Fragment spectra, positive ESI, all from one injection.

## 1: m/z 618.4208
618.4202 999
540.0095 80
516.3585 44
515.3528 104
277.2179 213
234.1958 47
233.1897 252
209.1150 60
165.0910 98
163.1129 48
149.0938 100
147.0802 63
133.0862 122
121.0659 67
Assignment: Ion formula probably C32H60NO10+. The call may need more than this one scan. Observed at 6.4 min.
Chance of each structure for C32H56O10 [M+NH4]+: CCCCCCCCc1ccc(OCCOCCOCCOCCOCCOCCOCCOCCOC(C)=O)cc1, p=0.18; CC(=O)OCCOCCOCCOCCOCCOCCOCCOCCOc1ccc(C(C)(C)CC(C)(C)C)cc1 (in silico), p=0.07; none of these, p=0.75
Peak assignments: 133.0862 C6H13O3+; 147.0802 C10H11O+; 165.0910 C10H13O2+; 233.1897 C16H25O+; 277.2179 C18H29O2+; 618.4202 C32H60NO10+ precursor

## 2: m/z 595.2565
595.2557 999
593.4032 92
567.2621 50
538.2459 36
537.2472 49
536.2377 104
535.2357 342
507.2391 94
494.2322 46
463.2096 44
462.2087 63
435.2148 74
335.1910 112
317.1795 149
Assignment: Ion formula probably C34H35N4O6+. Class: Tetrapyrroles and derivatives. Observed at 7.5 min.
Chance of each structure for C34H34N4O6 [M+H]+: C=C(O)c1c(C)c2[nH]c1=CC1=C(C)C(=C(C)O)C(=N1)C=C1N=C(C=C3N=C(C=2)C(C)=C3CCC(=O)O)C(CCC(=O)O)=C1C, p=0.19; CC(=O)C1=C(C)C2=NC1=Cc1[nH]c(c(=C(C)O)c1C)=CC1=NC(=CC3=NC(=C2)C(C)=C3CCC(=O)O)C(CCC(=O)O)=C1C, p=0.08; C=CC1=C(C)C(=O)N2CCc3c([nH]c(C=c4[nH]c5c(c4CCC(=O)O)CCC4=C(CC)C(=O)N=C4C=5)c3CCC(=O)O)C=C12, p=0.06; CC(=O)C1=C(C)C2=NC1=CC1=C(C)C(=C(C)O)C(=N1)C=C1N=C(C=c3[nH]c(c(C)c3CCC(=O)O)=C2)C(CCC(=O)O)=C1C, p=0.03; none of these, p=0.64
Peak assignments: 462.2087 C31H28NO3+; 494.2322 C32H32NO4+; 507.2391 C31H31N4O3+; 535.2357 C32H31N4O4+; 537.2472 C32H33N4O4+; 538.2459 C33H34N2O5+•; 567.2621 C33H35N4O5+; 595.2557 C34H35N4O6+ precursor

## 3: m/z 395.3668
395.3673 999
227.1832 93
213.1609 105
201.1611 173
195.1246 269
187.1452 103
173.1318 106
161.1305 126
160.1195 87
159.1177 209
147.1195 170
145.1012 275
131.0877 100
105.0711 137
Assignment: Ion formula probably C29H47+. Observed at 7.4 min.

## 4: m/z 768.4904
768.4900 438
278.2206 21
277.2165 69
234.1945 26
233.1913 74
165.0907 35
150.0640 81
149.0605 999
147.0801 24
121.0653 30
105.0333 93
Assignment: Likely formula C41H66O12 ([M+NH4]+, ion C41H70NO12+). Class: Benzene and substituted derivatives. Observed at 7.8 min.
Chance of each structure for C41H66O12 [M+NH4]+: CCCCCCCCc1ccc(OCCOCCOCCOCCOCCOCCOCCOCCOCCOCCOC(=O)c2ccccc2)cc1, p=0.46; CC(C)(C)CC(C)(C)c1ccc(OCCOCCOCCOCCOCCOCCOCCOCCOCCOCCOC(=O)c2ccccc2)cc1 (in silico), p=0.07; none of these, p=0.47
Peak assignments: 105.0333 C7H5O+; 149.0605 C9H9O2+; 233.1913 C16H25O+; 277.2165 C18H29O2+; 768.4900 C41H70NO12+ precursor

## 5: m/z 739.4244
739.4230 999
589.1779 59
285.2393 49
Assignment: Ion formula C37H64NaO13+; adduct and structure open. Another ion of the same compound would help confirm this. Observed at 6.8 min.

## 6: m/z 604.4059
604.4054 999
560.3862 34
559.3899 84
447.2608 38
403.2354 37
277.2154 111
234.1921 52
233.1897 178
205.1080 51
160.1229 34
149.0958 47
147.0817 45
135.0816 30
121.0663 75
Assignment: Likely formula C31H54O10 ([M+NH4]+, ion C31H58NO10+). A better scan would help confirm this. Observed at 6.5 min.
Peak assignments: 149.0958 C10H13O+; 205.1080 C9H17O5+; 233.1897 C16H25O+; 277.2154 C18H29O2+; 447.2608 C22H39O9+; 604.4054 C31H58NO10+ precursor

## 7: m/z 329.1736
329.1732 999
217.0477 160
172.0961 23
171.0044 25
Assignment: Ion formula probably C18H26NaO4+. A better scan would help confirm this. Observed at 7.3 min.
Peak assignments: 217.0477 C10H10NaO4+; 329.1732 C18H26NaO4+ precursor

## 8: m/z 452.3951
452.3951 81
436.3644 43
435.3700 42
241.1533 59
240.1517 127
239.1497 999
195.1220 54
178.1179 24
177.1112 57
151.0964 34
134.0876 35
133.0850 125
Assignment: Tentatively CCCCCCCCCCCCCCOCCOCCOCCOCCOCCO or a related isomer (C24H50O6, [M+NH4]+). Class: Organooxygen compounds. Observed at 7.8 min.
Chance of each structure for C24H50O6 [M+NH4]+: CCCCCCCCCCCCCCOCCOCCOCCOCCOCCO, p=0.43; CCCCCCCCCCCCC(C)OCCOCCOCCOCCOCCO (in silico), p=0.05; none of these, p=0.52
Peak assignments: 195.1220 C8H19O5+; 239.1497 C10H23O6+; 435.3700 C24H51O6+; 436.3644 C23H50NO6+; 452.3951 C24H54NO6+ precursor

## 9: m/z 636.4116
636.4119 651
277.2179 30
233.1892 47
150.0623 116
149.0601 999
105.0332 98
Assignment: Likely formula C35H54O9 ([M+NH4]+, ion C35H58NO9+). Class: Benzene and substituted derivatives. Observed at 8.0 min.
Chance of each structure for C35H54O9 [M+NH4]+: CC(C)(C)CC(C)(C)c1ccc(OCCOCCOCCOCCOCCOCCOCCOC(=O)c2ccccc2)cc1 (in silico), p=0.17; CCCCCCCCc1ccc(OCCOCCOCCOCCOCCOCCOCCOC(=O)c2ccccc2)cc1, p=0.04; none of these, p=0.79
Peak assignments: 105.0332 C7H5O+; 149.0601 C9H9O2+; 233.1892 C16H25O+; 636.4119 C35H58NO9+ precursor

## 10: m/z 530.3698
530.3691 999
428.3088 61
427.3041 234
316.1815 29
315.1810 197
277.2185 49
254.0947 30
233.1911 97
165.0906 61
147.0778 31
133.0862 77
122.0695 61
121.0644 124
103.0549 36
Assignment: Low-mass fragments fit 133.0862 C6H13O3+, 103.0549 C8H7+. Observed at 6.6 min.

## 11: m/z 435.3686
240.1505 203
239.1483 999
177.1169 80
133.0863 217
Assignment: Tentatively CCCCCCCCCCCCCCOCCOCCOCCOCCOCCO or a related isomer (C24H50O6, [M+H]+). Class: Organooxygen compounds. Observed at 7.8 min.
Chance of each structure for C24H50O6 [M+H]+: CCCCCCCCCCCCCCOCCOCCOCCOCCOCCO, p=0.52; none of these, p=0.48
Peak assignments: 239.1483 C10H23O6+

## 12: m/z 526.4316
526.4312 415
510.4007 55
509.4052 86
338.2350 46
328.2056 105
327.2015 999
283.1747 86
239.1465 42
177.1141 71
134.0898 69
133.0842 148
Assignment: Likely formula C27H56O8 ([M+NH4]+, ion C27H60NO8+). Observed at 7.1 min.
Chance of each structure for C27H56O8 [M+NH4]+: CCCCCCCCCCCC(C)OCCOCCOCCOCCOCCOCCOCCO (in silico), p=0.07; CCCCC(CCCC)(CCCC)OCCOCCOCCOCCOCCOCCOCCO, p=0.03; CCCCCCC(CCCCCC)OCCOCCOCCOCCOCCOCCOCCO (in silico), p=0.03; CCCCCCCCCCC(CC)OCCOCCOCCOCCOCCOCCOCCO (in silico), p=0.03; none of these, p=0.84
Peak assignments: 283.1747 C12H27O7+; 327.2015 C14H31O8+; 509.4052 C27H57O8+; 510.4007 C26H56NO8+; 526.4312 C27H60NO8+ precursor

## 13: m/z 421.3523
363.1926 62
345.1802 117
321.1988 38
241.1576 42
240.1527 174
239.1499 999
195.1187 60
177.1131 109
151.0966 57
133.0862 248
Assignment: Likely formula C23H48O6 ([M+H]+, ion C23H49O6+). Class: Organooxygen compounds. Observed at 7.2 min.
Chance of each structure for C23H48O6 [M+H]+: CCCCCCCCCCCC(C)OCCOCCOCCOCCOCCO (in silico), p=0.08; 2-[2-[2-[2-(2-tridecoxyethoxy)ethoxy]ethoxy]ethoxy]ethanol, CCCCCCCCCCCCCOCCOCCOCCOCCOCCO, p=0.07; CCCCCCCCCC(CCC)OCCOCCOCCOCCOCCO, p=0.04; none of these, p=0.81
Peak assignments: 151.0966 C6H15O4+; 239.1499 C10H23O6+

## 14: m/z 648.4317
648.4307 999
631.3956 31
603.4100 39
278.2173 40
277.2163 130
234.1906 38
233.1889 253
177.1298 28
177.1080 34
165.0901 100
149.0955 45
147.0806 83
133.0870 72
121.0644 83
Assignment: Likely formula C33H58O11 ([M+NH4]+, ion C33H62NO11+). Observed at 6.5 min.
Chance of each structure for C33H58O11 [M+NH4]+: CCCCCCCCc1ccc(OCCOCCOCCOCCOCCOCCOCCOCCOCCC(=O)O)cc1, p=0.21; CCCCCCCCc1ccc(OCCOCCOCCOCCOCCOCCOCCOCCOCC(=O)OC)cc1, p=0.10; CC(C)(C)CC(C)(C)c1ccc(OCCOCCOCCOCCOCCOCCOCCOCCOCCC(=O)O)cc1 (in silico), p=0.03; none of these, p=0.66
Peak assignments: 121.0644 C8H9O+; 147.0806 C10H11O+; 149.0955 C10H13O+; 165.0901 C10H13O2+; 233.1889 C16H25O+; 277.2163 C18H29O2+; 603.4100 C32H59O10+; 648.4307 C33H62NO11+ precursor

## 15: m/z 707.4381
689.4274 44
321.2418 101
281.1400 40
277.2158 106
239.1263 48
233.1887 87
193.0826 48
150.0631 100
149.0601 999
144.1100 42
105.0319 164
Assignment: Tentatively CCCCCCCCc1ccc(OCCOCCOCCOCCOCCOCCOCCOCCOCCOC(=O)c2ccccc2)cc1 or a related isomer (C39H62O11, [M+H]+). Class: Benzene and substituted derivatives. Observed at 7.9 min.
Chance of each structure for C39H62O11 [M+H]+: CCCCCCCCc1ccc(OCCOCCOCCOCCOCCOCCOCCOCCOCCOC(=O)c2ccccc2)cc1, p=0.23; CC(C)(C)CC(C)(C)c1ccc(OCCOCCOCCOCCOCCOCCOCCOCCOCCOC(=O)c2ccccc2)cc1 (in silico), p=0.09; none of these, p=0.68
Peak assignments: 149.0601 C9H9O2+; 233.1887 C16H25O+; 239.1263 C13H19O4+; 277.2158 C18H29O2+; 281.1400 C15H21O5+; 321.2418 C20H33O3+; 689.4274 C39H61O10+

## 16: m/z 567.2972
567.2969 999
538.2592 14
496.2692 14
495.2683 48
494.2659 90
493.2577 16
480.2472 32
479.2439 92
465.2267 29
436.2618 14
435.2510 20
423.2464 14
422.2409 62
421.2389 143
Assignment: Likely formula C34H38N4O4 ([M+H]+, ion C34H39N4O4+). Class: Tetrapyrroles and derivatives. Observed at 6.7 min.
Peak assignments: 421.2389 C28H29N4+; 465.2267 C29H29N4O2+; 479.2439 C30H31N4O2+; 493.2577 C31H33N4O2+; 494.2659 C33H36NO3+; 567.2969 C34H39N4O4+ precursor

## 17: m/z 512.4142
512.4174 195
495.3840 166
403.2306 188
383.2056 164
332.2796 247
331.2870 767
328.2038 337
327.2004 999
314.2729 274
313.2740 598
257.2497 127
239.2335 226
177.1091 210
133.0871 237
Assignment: Ion formula probably C26H58NO8+. A better scan would help confirm this. Much of the strong signal is not assigned to this ion. Observed at 6.4 min.

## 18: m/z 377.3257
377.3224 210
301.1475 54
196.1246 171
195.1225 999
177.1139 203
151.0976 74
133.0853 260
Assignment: Tentatively 2-[2-[2-(2-tridecoxyethoxy)ethoxy]ethoxy]ethanol, CCCCCCCCCCCCCOCCOCCOCCOCCO or a related isomer (C21H44O5, [M+H]+). Class: Organooxygen compounds. Observed at 7.2 min.
Chance of each structure for C21H44O5 [M+H]+: 2-[2-[2-(2-tridecoxyethoxy)ethoxy]ethoxy]ethanol, CCCCCCCCCCCCCOCCOCCOCCOCCO, p=0.57; none of these, p=0.43
Peak assignments: 195.1225 C8H19O5+; 377.3224 C21H45O5+ precursor

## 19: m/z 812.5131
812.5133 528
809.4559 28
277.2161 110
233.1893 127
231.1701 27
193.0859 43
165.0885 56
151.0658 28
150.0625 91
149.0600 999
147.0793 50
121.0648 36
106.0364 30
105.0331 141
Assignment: [M+NH4]+ of C43H70O13; best candidate, uncertain: CCCCCCCCc1ccc(OCCOCCOCCOCCOCCOCCOCCOCCOCCOCCOCCOC(=O)c2ccccc2)cc1. Observed at 7.7 min.
Chance of each structure for C43H70O13 [M+NH4]+: CCCCCCCCc1ccc(OCCOCCOCCOCCOCCOCCOCCOCCOCCOCCOCCOC(=O)c2ccccc2)cc1, p=0.60; CC(C)(C)CC(C)(C)c1ccc(OCCOCCOCCOCCOCCOCCOCCOCCOCCOCCOCCOC(=O)c2ccccc2)cc1 (in silico), p=0.03; none of these, p=0.37
Peak assignments: 105.0331 C7H5O+; 147.0793 C10H11O+; 149.0600 C9H9O2+; 193.0859 C11H13O3+; 233.1893 C16H25O+; 277.2161 C18H29O2+; 812.5133 C43H74NO13+ precursor

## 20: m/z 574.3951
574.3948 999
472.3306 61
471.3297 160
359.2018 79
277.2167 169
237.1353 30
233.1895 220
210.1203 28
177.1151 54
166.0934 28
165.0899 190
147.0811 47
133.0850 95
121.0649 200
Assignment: Ion formula probably C30H56NO9+. Observed at 6.5 min.
Peak assignments: 121.0649 C8H9O+; 133.0850 C6H13O3+; 147.0811 C10H11O+; 165.0899 C10H13O2+; 177.1151 C11H15NO+•; 233.1895 C16H25O+; 237.1353 C13H19NO3+•; 277.2167 C18H29O2+; 471.3297 C26H47O7+; 574.3948 C30H56NO9+ precursor

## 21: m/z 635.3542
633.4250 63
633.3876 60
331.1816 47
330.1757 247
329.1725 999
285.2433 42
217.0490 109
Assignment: Ion formula probably C36H52NaO8+. Observed at 7.4 min.
Peak assignments: 217.0490 C12H9O4+; 285.2433 C17H33O3+

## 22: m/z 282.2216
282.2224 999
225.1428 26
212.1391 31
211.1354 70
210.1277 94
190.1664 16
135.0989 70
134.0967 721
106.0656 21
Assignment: [M+H]+ of C20H27N; best candidate, uncertain: N-phenyl-4-(2,4,4-trimethylpentan-2-yl)aniline, CC(C)(C)CC(C)(C)c1ccc(Nc2ccccc2)cc1. Class: Benzene and substituted derivatives. Observed at 8.5 min.
Chance of each structure for C20H27N [M+H]+: N-phenyl-4-(2,4,4-trimethylpentan-2-yl)aniline, CC(C)(C)CC(C)(C)c1ccc(Nc2ccccc2)cc1, p=0.57; DBDPA, CC(C)(C)c1ccc(Nc2ccc(C(C)(C)C)cc2)cc1, p=0.10; 4-(2-methylheptan-2-yl)-N-phenylaniline, CCCCCC(C)(C)c1ccc(Nc2ccccc2)cc1, p=0.06; none of these, p=0.27
Peak assignments: 134.0967 C9H12N+; 210.1277 C15H16N+; 282.2224 C20H28N+ precursor

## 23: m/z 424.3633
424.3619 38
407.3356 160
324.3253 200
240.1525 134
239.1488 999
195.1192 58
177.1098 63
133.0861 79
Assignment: Likely Laureth-5, CCCCCCCCCCCCOCCOCCOCCOCCOCCO or a close isomer (C22H46O6, [M+NH4]+). Class: Organooxygen compounds. Observed at 6.5 min.
Chance of each structure for C22H46O6 [M+NH4]+: Laureth-5, CCCCCCCCCCCCOCCOCCOCCOCCOCCO, p=0.42; CCCCCCCCCCC(C)OCCOCCOCCOCCOCCO, p=0.19; none of these, p=0.39
Peak assignments: 239.1488 C10H23O6+; 324.3253 C21H42NO+; 407.3356 C22H47O6+; 424.3619 C22H50NO6+ precursor

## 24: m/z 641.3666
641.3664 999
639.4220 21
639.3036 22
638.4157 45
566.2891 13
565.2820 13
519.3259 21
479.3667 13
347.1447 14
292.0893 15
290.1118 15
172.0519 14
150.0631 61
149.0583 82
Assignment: Ion formula probably C35H54NaO9+. Observed at 8.1 min.

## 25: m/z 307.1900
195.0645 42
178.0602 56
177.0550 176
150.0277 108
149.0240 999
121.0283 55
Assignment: Tentatively 2-O-(3-methylbutyl) 1-O-pentyl benzene-1,2-dicarboxylate, CCCCCOC(=O)c1ccccc1C(=O)OCCC(C)C or a related isomer (C18H26O4, [M+H]+). Class: Benzene and substituted derivatives. Observed at 7.4 min.
Peak assignments: 121.0283 C7H5O2+; 149.0240 C8H5O3+; 177.0550 C10H9O3+; 195.0645 C10H11O4+

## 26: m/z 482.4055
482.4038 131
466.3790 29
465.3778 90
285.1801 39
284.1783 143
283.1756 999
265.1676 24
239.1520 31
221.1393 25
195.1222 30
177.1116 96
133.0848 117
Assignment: Likely formula C25H52O7 ([M+NH4]+, ion C25H56NO7+). Observed at 7.1 min.
Chance of each structure for C25H52O7 [M+NH4]+: CCCCCCCCCCCCCOCCOCCOCCOCCOCCOCCO, p=0.24; CCCCCCCCCCCC(C)OCCOCCOCCOCCOCCOCCO (in silico), p=0.08; none of these, p=0.68
Peak assignments: 283.1756 C12H27O7+; 465.3778 C25H53O7+; 482.4038 C25H56NO7+ precursor

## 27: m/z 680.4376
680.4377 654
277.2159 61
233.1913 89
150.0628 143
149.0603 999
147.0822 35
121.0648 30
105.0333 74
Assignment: [M+NH4]+ of C37H58O10; best candidate, uncertain: CCCCCCCCc1ccc(OCCOCCOCCOCCOCCOCCOCCOCCOC(=O)c2ccccc2)cc1. Observed at 7.9 min.
Chance of each structure for C37H58O10 [M+NH4]+: CCCCCCCCc1ccc(OCCOCCOCCOCCOCCOCCOCCOCCOC(=O)c2ccccc2)cc1, p=0.68; none of these, p=0.32
Peak assignments: 105.0333 C7H5O+; 149.0603 C9H9O2+; 233.1913 C16H25O+; 277.2159 C18H29O2+; 680.4377 C37H62NO10+ precursor

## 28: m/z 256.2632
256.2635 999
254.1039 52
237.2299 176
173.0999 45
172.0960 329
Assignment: Ion formula probably C16H34NO+. Observed at 7.7 min.

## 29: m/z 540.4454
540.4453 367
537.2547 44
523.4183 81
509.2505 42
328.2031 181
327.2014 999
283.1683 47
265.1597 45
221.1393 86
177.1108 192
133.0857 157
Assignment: Likely formula C28H58O8 ([M+NH4]+, ion C28H62NO8+). Observed at 7.7 min.
Chance of each structure for C28H58O8 [M+NH4]+: CCCCCCCCCCCCCCOCCOCCOCCOCCOCCOCCOCCO, p=0.10; CCCCCCCCCCCCC(C)OCCOCCOCCOCCOCCOCCOCCO (in silico), p=0.04; none of these, p=0.86
Peak assignments: 327.2014 C14H31O8+; 523.4183 C28H59O8+; 540.4453 C28H62NO8+ precursor

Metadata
Sample origin: Cyanobacteria
MS platform: maXis
Dataset: Cyanobacteria Plate 32 33 34
